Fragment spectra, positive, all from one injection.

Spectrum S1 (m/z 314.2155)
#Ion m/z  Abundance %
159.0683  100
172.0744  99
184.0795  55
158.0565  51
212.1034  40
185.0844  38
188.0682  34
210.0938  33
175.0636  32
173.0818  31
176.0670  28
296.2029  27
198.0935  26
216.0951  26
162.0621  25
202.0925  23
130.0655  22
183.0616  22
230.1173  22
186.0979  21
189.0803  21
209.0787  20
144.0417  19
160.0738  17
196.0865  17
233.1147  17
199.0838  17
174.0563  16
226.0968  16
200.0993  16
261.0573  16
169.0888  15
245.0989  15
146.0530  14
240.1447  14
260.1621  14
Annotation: Ion formula probably C20H28NO2+. This scan alone may not settle the call. Retention time: 4.5 min.

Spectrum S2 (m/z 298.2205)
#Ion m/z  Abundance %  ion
298.2173  100  C20H28NO+ precursor
172.0776  48  C11H10NO+
159.0684  32
296.2015  10
173.0831  7
198.0908  7  C13H12NO+
160.0782  4
210.0952  4
184.0754  4  C12H10NO+
158.0587  3  C10H8NO+
162.0526  3
225.1175  2
176.0707  2
211.0980  2
188.0956  2
143.0647  2
177.0465  2
187.0824  2
161.0804  2
146.0612  1
186.0990  1
250.9721  1
257.8651  1
196.0806  1
226.1183  1
175.0590  1
201.0655  1
199.0978  1
250.1952  1
185.0882  1
212.9589  1
142.0601  1
213.1124  1
181.0551  1
212.1040  1
216.0957  1
Annotation: Tentatively CCCCCCCCC=CCc1cc(=O)c2ccccc2[nH]1 or a related isomer (C20H27NO, [M+H]+). Retention time: 4.5 min.
Ranked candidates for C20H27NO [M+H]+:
  CCCCCCCCC=CCc1cc(=O)c2ccccc2[nH]1 50%
  2-[(E)-dec-1-enyl]-1-methylquinolin-4-one, CCCCCCCCC=Cc1cc(=O)c2ccccc2n1C 6%
  2-octyl-1-prop-1-enylquinolin-4-one, CC=Cn1c(CCCCCCCC)cc(=O)c2ccccc21 4%
  other 40%

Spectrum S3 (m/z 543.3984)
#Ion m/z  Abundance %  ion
272.2026  100  C18H26NO+
270.1855  33  C18H24NO+
273.2048  27
271.1914  6
Annotation: Ion formula probably C36H51N2O2+. Retention time: 4.6 min.

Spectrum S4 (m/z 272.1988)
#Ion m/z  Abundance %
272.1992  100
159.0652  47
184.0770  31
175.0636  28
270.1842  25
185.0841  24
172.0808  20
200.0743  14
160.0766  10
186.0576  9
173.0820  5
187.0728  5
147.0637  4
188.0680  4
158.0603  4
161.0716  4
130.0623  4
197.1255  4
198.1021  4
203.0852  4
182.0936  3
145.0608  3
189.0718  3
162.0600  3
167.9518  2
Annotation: Reads as magnesium adduct ion (MgC13H27N3Na+). This scan alone may not settle the call. Retention time: 4.7 min.

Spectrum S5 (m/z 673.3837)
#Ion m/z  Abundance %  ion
673.3765  100  C32H58NaO13+ precursor
381.2585  70  C20H38NaO5+
315.1059  60
503.2493  25
527.3218  21
382.2622  21
211.1311  14
504.2465  12
528.3196  9
537.2232  8
316.1043  8
333.1165  8
85.0281  7  C4H5O2+
245.0355  5
329.1251  5  C15H21O8+
357.2000  5
169.0555  5
529.3210  5
538.2050  4
172.1358  4
129.0540  4
358.1899  4
462.4942  4
317.1180  3
171.1411  3
295.1186  3
83.0473  3
399.2568  3  C18H39O9+
427.1718  3
264.0523  3
391.1444  3  C13H27O13+
187.0539  3
212.1629  3
158.9914  3
671.3624  3
171.0671  3
Annotation: Tentatively Rha-Rha-C10-C10, CCCCCCCC(CC(=O)O)OC(=O)CC(CCCCCCC)OC1OC(C)C(O)C(O)C1OC1OC(C)C(O)C(O)C1O or a related isomer (C32H58O13, [M+Na]+). Retention time: 4.9 min.
Ranked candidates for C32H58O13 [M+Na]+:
  Rha-Rha-C10-C10, CCCCCCCC(CC(=O)O)OC(=O)CC(CCCCCCC)OC1OC(C)C(O)C(O)C1OC1OC(C)C(O)C(O)C1O 64%
  CCCCCCCC(CC(=O)O)OC(=O)CC(CCCCCCC)OC1OC(C)C(O)C(OC2OC(C)C(O)C(O)C2O)C1O 6%
  CCCCCCCC(CC(=O)O)OC(=O)CC(CCCCCCC)OC1(OC2OC(C)C(O)C(O)C2O)COC(C)C(O)C1O 5%
  CCCCCC(C)C(CC(=O)O)OC(=O)CC(OC1OC(C)C(O)C(O)C1OC1OC(C)C(O)C(O)C1O)C(C)CCCCC 4%
  other 21%

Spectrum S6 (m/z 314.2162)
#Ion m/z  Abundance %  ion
314.2120  100  C20H28NO2+ precursor
159.0668  31
175.0612  26
176.0713  17  C10H10NO2+
188.0721  17  C11H10NO2+
146.0597  11  C9H8NO+
186.0871  10
172.0763  8  C11H10NO+
174.0557  8  C10H8NO2+
198.0894  7  C13H12NO+
162.0584  6
160.0732  5
312.2181  4
202.0913  4
147.0626  4
212.1041  3
177.0728  3
184.0804  3
185.0812  3
200.1046  3  C13H14NO+
199.0946  3
130.0624  3
214.1216  2  C14H16NO+
183.0635  2
210.0844  2
245.1161  2
298.2124  2
227.1005  2
242.1398  2
158.0629  2
228.1400  2  C15H18NO+ (C5H10O lost)
211.0463  2
216.0949  2
84.0552  1
286.2187  1  C19H28NO+ (CO lost)
256.1372  1
Annotation: Ion formula probably C20H28NO2+. Retention time: 5.0 min.
Ranked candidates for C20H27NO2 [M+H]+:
  1-hydroxy-2-[(Z)-undec-4-enyl]quinolin-4-one, CCCCCCC=CCCCc1cc(=O)c2ccccc2n1O 7%
  1-methoxy-3-methyl-2-[(E)-non-2-enyl]quinolin-4-one, CCCCCCC=CCc1c(C)c(=O)c2ccccc2n1OC 5%
  other 88%

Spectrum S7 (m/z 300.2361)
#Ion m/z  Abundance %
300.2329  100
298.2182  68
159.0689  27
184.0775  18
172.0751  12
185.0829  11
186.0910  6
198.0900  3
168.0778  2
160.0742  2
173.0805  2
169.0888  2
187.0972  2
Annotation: Ion formula C20H30NO+; adduct and structure open. Retention time: 5.0 min.

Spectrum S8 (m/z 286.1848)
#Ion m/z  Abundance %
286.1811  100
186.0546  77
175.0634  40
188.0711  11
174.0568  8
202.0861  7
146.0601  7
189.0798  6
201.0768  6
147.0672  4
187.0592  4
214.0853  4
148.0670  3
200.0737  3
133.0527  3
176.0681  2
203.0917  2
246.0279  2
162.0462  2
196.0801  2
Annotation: Reads as calcium adduct ion (CaC15H29NNa+). Retention time: 5.1 min.

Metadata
Organism: Pseudomonas aeruginosa
MS platform: microTOF LC
Study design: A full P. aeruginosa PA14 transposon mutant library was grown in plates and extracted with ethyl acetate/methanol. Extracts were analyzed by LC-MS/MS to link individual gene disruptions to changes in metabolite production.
Extract: ethyl acetate/methanol
Strain: PA14
Genotype: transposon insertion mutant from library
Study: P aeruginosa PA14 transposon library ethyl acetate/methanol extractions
